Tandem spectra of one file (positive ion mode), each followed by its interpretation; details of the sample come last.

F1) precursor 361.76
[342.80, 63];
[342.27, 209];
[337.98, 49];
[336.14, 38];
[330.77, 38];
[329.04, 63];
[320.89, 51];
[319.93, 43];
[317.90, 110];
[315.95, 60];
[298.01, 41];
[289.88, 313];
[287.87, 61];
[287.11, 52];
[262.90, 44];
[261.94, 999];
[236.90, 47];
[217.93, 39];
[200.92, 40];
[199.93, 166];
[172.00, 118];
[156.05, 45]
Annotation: Reads as inorganic or metal-containing ion. (p = 0.65). Retention time: 18.5 min.

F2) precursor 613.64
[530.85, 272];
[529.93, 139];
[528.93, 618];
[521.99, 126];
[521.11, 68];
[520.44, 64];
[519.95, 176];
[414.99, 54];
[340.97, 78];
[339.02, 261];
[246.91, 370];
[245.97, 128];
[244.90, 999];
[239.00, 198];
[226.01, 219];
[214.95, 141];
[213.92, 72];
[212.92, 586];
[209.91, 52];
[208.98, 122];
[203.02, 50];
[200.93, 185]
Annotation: Reads as inorganic or metal-containing ion. (p = 0.65). Retention time: 9.4 min.

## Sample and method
Organism or sample type: Fungi
Acquired on: amaZon X
Preparation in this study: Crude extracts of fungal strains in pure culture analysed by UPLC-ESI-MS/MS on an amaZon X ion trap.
Sample: method: UPLC-ESI-MS/MS, amaZon X; material: crude extract of pure fungal culture; setting: root endosphere isolate
Dataset: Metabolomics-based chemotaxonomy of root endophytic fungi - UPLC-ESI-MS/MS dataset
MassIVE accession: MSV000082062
